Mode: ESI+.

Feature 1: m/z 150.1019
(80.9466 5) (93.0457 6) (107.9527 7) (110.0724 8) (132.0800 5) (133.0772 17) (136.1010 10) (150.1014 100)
C8H12N3+; most likely C8H11N3 as [M+H]+. No structure assigned. Confidence 0.83. Observed at 14.4 min.
Peak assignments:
  93.0457 C5H5N2+
  110.0724 C5H8N3+
  133.0772 C8H9N2+
  150.1014 C8H12N3+ (precursor)
Possible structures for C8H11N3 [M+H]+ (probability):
  (1-prop-1-en-2-yl-2-pyridinylidene)hydrazine, C=C(C)n1ccccc1=NN (12%)
  1,2,3,4-tetrahydro-2,6-naphthyridin-3-amine, NC1Cc2cnccc2CN1 (6%)
  4-N-cyclopropylpyridine-3,4-diamine, Nc1cnccc1NC1CC1 (5%)
  not listed (77%)

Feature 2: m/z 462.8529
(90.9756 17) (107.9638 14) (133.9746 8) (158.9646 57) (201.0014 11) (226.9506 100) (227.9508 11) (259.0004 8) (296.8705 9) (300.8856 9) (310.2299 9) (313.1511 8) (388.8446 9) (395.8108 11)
Likely inorganic or metal-containing ion. A better scan would help confirm this. Confidence 0.78. Observed at 14.4 min.

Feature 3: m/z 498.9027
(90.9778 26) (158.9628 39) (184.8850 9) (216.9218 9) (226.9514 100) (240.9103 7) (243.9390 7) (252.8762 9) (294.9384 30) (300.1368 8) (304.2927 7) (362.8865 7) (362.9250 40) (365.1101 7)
Likely inorganic or metal-containing ion. A better scan would help confirm this. Confidence 0.74. Observed at 14.4 min.

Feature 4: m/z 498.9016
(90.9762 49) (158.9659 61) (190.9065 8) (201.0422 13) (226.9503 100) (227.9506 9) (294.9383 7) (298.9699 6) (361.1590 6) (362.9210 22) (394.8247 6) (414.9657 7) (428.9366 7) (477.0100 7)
Likely inorganic or metal-containing ion. A better scan would help confirm this. Confidence 0.78. Observed at 14.5 min.

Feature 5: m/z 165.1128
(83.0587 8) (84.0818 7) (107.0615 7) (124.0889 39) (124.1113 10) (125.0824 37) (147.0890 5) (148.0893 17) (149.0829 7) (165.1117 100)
The ion is C8H13N4+. A better scan would help confirm this. Observed at 14.5 min.

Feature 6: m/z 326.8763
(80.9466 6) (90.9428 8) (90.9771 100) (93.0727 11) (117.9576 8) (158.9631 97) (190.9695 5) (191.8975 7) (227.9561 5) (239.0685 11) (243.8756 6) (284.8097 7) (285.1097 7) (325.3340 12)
Likely salt cluster ion: C2H4O4Cl2F3Na3K+. Confidence 0.97. Observed at 14.5 min.

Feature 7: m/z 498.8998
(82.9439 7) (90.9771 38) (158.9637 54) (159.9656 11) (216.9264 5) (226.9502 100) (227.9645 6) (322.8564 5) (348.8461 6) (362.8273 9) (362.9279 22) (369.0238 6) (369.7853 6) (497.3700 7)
Likely inorganic or metal-containing ion. Confidence 0.80. Observed at 14.5 min.

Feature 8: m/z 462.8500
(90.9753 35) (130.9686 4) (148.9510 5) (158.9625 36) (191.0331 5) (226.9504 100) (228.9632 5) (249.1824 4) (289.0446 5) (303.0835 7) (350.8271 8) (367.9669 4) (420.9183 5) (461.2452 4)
Likely inorganic or metal-containing ion. Confidence 0.80. Observed at 14.5 min.

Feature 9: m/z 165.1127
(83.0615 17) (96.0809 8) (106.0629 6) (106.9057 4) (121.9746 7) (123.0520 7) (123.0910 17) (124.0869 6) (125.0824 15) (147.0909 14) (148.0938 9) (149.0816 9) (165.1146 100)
Best ion formula, uncertain: C8H13N4+. A better scan would help confirm this. Confidence 0.84. Observed at 14.5 min.
Peak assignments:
  83.0615 C4H7N2+
  96.0809 C6H10N+
  123.0910 C7H11N2+
  124.0869 C6H10N3+
  125.0824 C5H9N4+
  149.0816 C7H9N4+
  165.1146 C8H13N4+ (precursor)

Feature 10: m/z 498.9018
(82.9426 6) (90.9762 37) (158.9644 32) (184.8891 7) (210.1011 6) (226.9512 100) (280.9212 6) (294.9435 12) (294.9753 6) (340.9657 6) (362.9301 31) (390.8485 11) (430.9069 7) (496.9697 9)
Likely inorganic or metal-containing ion. Confidence 0.80. Observed at 14.5 min.

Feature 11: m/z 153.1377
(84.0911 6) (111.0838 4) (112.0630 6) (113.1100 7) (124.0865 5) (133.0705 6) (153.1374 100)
Best ion formula, uncertain: C9H17N2+. A better scan would help confirm this. Observed at 14.5 min.

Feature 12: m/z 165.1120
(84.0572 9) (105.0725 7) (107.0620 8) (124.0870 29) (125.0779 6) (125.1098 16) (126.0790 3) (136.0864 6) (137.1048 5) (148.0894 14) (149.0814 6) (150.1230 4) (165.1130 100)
Best ion formula, uncertain: C8H13N4+. A better scan would help confirm this. Observed at 14.5 min.

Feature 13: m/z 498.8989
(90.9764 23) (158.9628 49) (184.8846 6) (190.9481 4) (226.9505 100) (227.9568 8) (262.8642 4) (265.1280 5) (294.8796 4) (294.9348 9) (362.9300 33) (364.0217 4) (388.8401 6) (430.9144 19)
Likely inorganic or metal-containing ion. Confidence 0.80. Observed at 14.5 min.

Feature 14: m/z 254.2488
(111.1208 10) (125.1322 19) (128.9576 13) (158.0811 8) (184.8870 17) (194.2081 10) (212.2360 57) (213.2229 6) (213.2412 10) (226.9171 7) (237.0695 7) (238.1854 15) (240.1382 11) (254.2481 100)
Best ion formula, uncertain: C16H32NO+. A better scan would help confirm this. Observed at 14.5 min.

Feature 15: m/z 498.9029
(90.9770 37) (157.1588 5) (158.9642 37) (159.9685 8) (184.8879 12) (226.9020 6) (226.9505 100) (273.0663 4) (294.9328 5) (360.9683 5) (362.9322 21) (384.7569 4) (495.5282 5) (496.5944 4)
Likely inorganic or metal-containing ion. Confidence 0.80. Observed at 14.5 min.

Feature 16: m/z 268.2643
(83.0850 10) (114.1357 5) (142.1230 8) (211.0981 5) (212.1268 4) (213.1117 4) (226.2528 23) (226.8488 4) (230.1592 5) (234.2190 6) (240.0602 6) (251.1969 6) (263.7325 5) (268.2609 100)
Best ion formula, uncertain: C17H34NO+. Observed at 14.6 min.

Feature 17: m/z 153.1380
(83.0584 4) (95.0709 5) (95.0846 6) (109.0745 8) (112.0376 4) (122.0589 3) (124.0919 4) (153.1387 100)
Best ion formula, uncertain: C9H17N2+. Observed at 14.6 min.

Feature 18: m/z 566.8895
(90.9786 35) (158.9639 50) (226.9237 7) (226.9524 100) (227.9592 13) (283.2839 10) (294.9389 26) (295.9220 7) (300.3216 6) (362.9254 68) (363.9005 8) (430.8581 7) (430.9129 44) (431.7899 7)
Likely inorganic or metal-containing ion. Confidence 0.80. Observed at 14.6 min.

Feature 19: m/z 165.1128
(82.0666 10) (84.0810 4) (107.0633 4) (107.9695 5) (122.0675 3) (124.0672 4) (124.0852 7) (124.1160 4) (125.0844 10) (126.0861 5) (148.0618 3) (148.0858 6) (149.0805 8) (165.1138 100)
Best ion formula, uncertain: C8H13N4+. Observed at 14.6 min.

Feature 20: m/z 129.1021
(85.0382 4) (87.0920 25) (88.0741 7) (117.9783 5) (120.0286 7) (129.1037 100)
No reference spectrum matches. Formula candidates: C6H13N2O+ 0.16. Neutral losses: C2H2O to 87.0920. By mass alone: 88.0741 C4H10NO+, 87.0920 C4H11N2+, 85.0382 C3H5N2O+. Observed at 14.6 min.

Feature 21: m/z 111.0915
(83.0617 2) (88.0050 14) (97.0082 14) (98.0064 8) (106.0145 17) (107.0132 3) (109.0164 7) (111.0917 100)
Best ion formula, uncertain: C6H11N2+. Observed at 14.6 min.

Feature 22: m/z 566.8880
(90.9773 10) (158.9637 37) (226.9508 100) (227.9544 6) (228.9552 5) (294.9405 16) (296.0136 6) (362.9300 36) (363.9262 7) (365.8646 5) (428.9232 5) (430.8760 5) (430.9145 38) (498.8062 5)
Likely inorganic or metal-containing ion. Confidence 0.80. Observed at 14.6 min.

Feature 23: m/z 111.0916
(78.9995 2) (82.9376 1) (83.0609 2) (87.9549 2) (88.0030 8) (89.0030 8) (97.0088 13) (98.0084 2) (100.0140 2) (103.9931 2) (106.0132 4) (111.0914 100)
Best ion formula, uncertain: C6H11N2+. A better scan would help confirm this. Observed at 14.6 min.

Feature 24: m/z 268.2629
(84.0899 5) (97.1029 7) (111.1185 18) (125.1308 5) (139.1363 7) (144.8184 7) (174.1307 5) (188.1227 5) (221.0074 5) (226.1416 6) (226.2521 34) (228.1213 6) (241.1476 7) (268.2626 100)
Best ion formula, uncertain: C17H34NO+. Observed at 14.6 min.

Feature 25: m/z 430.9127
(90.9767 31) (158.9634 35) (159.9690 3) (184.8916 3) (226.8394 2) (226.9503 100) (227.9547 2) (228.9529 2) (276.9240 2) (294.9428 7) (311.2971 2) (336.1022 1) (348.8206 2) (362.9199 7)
Likely inorganic or metal-containing ion. Confidence 0.80. Observed at 14.6 min.

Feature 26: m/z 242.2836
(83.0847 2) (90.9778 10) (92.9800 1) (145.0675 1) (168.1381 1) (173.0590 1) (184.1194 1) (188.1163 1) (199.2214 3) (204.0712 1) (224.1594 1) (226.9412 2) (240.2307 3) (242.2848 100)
The ion is C16H36N+. A better scan would help confirm this. Observed at 14.6 min.

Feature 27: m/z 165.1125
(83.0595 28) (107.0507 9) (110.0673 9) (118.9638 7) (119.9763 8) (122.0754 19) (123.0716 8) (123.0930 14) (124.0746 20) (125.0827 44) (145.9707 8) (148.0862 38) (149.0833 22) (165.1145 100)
Best ion formula, uncertain: C8H13N4+. Confidence 0.86. Observed at 14.6 min.
Peak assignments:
  83.0595 C4H7N2+
  125.0827 C5H9N4+
  148.0862 C8H10N3+
  149.0833 C7H9N4+
  165.1145 C8H13N4+ (precursor)

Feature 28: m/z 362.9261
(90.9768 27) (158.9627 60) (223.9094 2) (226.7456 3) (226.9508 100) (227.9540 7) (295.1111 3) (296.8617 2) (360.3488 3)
Likely inorganic or metal-containing ion. Confidence 0.80. Observed at 14.6 min.

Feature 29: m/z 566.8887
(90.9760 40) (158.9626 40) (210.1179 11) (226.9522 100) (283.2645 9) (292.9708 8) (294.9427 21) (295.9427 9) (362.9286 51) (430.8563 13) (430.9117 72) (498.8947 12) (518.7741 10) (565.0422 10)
Likely inorganic or metal-containing ion. Confidence 0.80. Observed at 14.6 min.

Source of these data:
Organism or sample type: Citrus sinensis
MS platform: maXis 4G
Preparation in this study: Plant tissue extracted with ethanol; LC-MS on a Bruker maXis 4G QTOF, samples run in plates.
Strain: Parson Brown
Hlb disease rating: 3.5
Health: Sick
Material: Roots
Genotype: rootstock: Sour Orange
Dataset: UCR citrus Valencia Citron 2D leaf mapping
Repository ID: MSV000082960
